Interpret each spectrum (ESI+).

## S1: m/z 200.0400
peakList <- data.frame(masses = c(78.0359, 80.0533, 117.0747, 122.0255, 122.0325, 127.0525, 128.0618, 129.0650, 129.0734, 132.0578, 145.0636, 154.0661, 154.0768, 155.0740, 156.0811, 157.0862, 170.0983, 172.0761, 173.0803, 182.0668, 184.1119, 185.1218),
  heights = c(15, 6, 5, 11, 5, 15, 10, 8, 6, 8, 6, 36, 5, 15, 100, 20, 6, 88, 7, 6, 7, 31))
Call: Probably not a sample metabolite as such: calcium adduct ion, CaC5H12N4S+. Retention time: 4.6 min.

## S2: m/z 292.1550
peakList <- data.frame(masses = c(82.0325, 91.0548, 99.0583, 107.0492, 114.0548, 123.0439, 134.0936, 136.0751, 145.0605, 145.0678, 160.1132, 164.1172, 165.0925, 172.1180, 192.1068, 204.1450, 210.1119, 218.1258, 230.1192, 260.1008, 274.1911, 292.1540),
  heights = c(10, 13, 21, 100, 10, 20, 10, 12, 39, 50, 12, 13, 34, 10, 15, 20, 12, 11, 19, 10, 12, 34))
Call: Neutral losses: C5H8O4 to 160.1132. Best ion formula, uncertain: C16H22NO4+. Retention time: 3.5 min.

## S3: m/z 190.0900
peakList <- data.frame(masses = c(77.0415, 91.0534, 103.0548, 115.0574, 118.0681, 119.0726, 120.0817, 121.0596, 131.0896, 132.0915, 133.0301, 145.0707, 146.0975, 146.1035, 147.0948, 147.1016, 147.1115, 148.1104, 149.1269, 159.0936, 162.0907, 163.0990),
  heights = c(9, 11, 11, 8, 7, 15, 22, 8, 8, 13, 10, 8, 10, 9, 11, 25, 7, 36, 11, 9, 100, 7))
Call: Best ion formula, uncertain: C8H16NO2S+. The call may need more than this one scan. Retention time: 2.9 min.

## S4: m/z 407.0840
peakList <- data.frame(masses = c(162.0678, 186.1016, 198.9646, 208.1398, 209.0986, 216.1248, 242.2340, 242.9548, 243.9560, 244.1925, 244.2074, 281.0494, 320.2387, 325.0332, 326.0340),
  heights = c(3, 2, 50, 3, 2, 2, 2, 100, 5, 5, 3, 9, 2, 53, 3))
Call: Reads as inorganic or metal-containing ion. Retention time: 6.7 min.

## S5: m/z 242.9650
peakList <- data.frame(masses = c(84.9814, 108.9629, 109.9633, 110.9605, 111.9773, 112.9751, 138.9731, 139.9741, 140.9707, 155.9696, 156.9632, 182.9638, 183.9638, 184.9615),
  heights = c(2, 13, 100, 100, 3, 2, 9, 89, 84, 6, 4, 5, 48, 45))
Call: Reads as inorganic or metal-containing ion. Retention time: 0.4 min.

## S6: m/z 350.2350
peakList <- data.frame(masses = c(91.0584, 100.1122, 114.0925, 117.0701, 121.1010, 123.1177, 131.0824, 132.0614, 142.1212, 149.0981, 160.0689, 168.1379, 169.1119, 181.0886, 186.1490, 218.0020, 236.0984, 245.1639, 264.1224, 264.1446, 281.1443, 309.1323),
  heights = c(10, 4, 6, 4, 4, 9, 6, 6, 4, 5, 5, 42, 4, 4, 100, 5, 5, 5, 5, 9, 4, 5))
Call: Peaks explained: 264.1224 C14H18NO4+, 186.1490 C10H20NO2+, 168.1379 C10H18NO+, 123.1177 C9H15+, 117.0701 C9H9+, 114.0925 C6H12NO+. Best ion formula, uncertain: C20H32NO4+. Retention time: 6.0 min.
Ranked candidates for C20H31NO4 [M+H]+: Vernakalant, COc1ccc(CCOC2CCCCC2N2CCC(O)C2)cc1OC: 0.34; not listed: 0.66

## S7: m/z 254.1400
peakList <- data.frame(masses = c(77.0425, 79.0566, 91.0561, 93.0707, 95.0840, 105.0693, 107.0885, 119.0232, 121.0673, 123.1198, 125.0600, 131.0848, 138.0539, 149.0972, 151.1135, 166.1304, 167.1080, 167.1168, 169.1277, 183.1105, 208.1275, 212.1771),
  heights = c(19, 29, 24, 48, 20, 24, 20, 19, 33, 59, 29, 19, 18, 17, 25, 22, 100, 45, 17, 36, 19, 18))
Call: Peaks explained: 167.1080 C10H15O2+, 125.0600 C7H9O2+, 105.0693 C8H9+, 93.0707 C7H9+. Best ion formula, uncertain: C13H20NO4+. Much of the strong signal is not assigned to this ion. Retention time: 3.7 min.

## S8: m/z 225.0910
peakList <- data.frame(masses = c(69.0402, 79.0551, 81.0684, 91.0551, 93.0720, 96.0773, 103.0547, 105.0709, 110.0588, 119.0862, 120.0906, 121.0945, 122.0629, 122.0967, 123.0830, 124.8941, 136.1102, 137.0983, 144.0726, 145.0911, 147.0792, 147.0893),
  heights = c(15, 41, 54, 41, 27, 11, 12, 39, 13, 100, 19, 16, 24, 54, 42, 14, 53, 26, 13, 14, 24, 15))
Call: Best ion formula, uncertain: C15H13O2+. Much of the strong signal is not assigned to this ion. Retention time: 2.7 min.

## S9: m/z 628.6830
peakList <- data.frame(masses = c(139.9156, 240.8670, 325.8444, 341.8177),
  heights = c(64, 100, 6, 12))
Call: Reads as inorganic or metal-containing ion. Retention time: 0.4 min.

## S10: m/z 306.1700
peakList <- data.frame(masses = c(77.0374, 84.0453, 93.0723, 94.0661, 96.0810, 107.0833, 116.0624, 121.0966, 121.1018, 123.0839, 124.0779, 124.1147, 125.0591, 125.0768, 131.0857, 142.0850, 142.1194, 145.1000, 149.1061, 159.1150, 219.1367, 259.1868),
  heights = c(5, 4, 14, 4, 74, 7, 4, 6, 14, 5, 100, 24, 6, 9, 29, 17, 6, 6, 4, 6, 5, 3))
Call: Best ion formula, uncertain: C17H24NO4+. This scan alone may not settle the call. Much of the strong signal is not assigned to this ion. Retention time: 5.4 min.

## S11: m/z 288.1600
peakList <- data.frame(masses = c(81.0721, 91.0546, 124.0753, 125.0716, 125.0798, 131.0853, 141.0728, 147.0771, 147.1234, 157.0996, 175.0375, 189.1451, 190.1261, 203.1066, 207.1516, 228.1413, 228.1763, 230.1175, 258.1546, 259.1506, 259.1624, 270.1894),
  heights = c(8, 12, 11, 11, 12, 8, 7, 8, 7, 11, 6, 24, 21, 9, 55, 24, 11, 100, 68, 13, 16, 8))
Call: Best ion formula, uncertain: C17H22NO3+. Another ion of the same compound would help confirm this. Retention time: 5.4 min.

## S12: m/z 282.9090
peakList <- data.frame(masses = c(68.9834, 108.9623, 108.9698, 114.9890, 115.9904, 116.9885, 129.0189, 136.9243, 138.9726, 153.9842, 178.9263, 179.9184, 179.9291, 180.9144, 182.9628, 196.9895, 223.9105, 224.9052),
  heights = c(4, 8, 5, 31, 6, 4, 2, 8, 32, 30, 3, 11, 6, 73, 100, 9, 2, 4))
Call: Reads as inorganic or metal-containing ion. Retention time: 0.4 min.

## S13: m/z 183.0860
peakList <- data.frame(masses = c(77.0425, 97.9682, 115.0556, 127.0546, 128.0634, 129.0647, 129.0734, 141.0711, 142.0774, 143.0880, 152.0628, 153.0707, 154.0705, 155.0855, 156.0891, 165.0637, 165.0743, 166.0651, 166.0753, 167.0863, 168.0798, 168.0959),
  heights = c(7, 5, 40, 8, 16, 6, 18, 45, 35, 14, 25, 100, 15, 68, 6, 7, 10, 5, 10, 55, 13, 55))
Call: Best ion formula, uncertain: C6H15O6+. Much of the strong signal is not assigned to this ion. Retention time: 6.5 min.

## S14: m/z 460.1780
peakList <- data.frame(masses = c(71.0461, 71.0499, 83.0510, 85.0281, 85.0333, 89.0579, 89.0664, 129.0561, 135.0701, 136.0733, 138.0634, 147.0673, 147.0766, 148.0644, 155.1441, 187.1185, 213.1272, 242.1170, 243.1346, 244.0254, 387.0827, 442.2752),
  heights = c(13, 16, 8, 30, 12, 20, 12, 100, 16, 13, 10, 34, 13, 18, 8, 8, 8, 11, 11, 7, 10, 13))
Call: Neutral losses: C12H20O10 to 136.0733. Best ion formula, uncertain: C20H30NO11+. Retention time: 2.3 min.

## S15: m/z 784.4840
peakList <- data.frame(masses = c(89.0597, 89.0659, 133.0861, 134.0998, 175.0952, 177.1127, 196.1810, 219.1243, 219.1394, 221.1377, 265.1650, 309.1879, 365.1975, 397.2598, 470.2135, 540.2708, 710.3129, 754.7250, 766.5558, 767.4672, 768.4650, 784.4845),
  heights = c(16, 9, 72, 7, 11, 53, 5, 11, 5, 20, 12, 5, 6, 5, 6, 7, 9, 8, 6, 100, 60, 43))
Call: Best ion formula, uncertain: C34H74NO18+. Retention time: 5.1 min.

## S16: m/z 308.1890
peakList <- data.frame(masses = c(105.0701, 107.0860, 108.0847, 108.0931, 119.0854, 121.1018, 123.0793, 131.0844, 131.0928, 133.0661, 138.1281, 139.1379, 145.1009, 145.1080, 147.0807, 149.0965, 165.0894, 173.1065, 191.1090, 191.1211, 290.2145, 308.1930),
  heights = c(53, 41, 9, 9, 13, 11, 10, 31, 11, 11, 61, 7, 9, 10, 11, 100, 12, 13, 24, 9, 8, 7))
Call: Best ion formula, uncertain: C17H26NO4+. Retention time: 4.2 min.

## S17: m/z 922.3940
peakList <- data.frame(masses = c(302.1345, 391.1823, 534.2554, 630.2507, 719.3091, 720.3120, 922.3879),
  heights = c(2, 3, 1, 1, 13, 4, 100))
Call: Neutral losses: C8H13NO5 to 719.3091. [M+H]+ of C37H59N7O20; probably (NAG)(anNAM)-AemA, CC(=O)NC1C(OC2C3COC(O3)C(NC(C)=O)C2OC(C)C(=O)NC(C)C(=O)NC(CCC(=O)NC(CCCC(N)C(=O)O)C(=O)NC(C)C(=O)O)C(=O)O)OC(CO)C(O)C1O or a near isomer. Retention time: 2.6 min.
Ranked candidates for C37H59N7O20 [M+H]+: (NAG)(anNAM)-AemA, CC(=O)NC1C(OC2C3COC(O3)C(NC(C)=O)C2OC(C)C(=O)NC(C)C(=O)NC(CCC(=O)NC(CCCC(N)C(=O)O)C(=O)NC(C)C(=O)O)C(=O)O)OC(CO)C(O)C1O: 0.21; CC(=O)NC1C(OC2C3COC(O3)C(NC(C)=O)C2OC(C)C(=O)NC(C)C(=O)NC(CCC(=O)O)C(=O)NC(CCCC(N)C(=O)O)C(=O)NC(C)C(=O)O)OC(CO)C(O)C1O: 0.04; not listed: 0.75

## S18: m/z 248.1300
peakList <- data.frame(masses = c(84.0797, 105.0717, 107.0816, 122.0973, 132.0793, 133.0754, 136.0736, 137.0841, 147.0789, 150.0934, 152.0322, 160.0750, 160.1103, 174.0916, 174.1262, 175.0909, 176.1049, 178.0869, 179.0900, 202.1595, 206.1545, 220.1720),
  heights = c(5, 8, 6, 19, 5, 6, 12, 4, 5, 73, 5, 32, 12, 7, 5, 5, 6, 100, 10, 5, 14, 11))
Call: Best ion formula, uncertain: C14H18NO3+. Retention time: 5.0 min.

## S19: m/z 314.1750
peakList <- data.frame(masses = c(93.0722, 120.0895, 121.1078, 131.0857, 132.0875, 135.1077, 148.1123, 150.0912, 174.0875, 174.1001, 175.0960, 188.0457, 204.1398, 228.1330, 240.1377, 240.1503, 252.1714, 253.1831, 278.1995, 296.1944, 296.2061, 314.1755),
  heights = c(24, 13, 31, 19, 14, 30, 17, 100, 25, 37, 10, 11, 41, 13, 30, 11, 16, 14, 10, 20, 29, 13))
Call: Fragment formulas: 240.1377 C16H18NO+, 204.1398 C13H18NO+, 150.0912 C9H12NO+, 148.1123 C10H14N+, 131.0857 C10H11+. Best ion formula, uncertain: C19H24NO3+. Retention time: 6.0 min.

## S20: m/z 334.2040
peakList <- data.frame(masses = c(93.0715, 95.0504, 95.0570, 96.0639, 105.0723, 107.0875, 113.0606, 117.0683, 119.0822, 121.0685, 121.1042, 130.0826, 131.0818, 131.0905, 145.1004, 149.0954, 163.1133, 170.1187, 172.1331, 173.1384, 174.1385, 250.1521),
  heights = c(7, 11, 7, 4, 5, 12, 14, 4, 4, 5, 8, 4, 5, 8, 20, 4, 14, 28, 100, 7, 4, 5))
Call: Fragments: 172.1331 C9H18NO2+, 170.1187 C9H16NO2+. Best ion formula, uncertain: C19H28NO4+. Retention time: 5.6 min.

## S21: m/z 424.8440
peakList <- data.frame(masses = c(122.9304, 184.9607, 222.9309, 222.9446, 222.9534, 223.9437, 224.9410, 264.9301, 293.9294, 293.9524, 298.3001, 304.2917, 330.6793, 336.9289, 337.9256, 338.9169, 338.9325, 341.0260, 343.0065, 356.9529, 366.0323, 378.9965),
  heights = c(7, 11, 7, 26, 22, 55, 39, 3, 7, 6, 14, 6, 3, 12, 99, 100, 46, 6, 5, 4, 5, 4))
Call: Reads as inorganic or metal-containing ion. Retention time: 0.4 min.

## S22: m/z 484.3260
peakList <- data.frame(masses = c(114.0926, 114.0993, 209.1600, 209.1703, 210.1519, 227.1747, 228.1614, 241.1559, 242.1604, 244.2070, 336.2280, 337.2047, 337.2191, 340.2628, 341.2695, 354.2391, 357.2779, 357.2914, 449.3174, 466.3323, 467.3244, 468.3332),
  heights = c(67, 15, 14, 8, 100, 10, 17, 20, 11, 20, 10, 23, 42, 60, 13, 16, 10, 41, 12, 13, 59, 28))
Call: Best ion formula, uncertain: C26H46NO7+. The call may need more than this one scan. Retention time: 3.7 min.

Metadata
Source given for the study: cover crops
Preparation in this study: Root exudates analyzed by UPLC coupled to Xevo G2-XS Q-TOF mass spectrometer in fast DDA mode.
Material: root exudate
Project: CoverCrop RootExudates LCMS/MS DDA
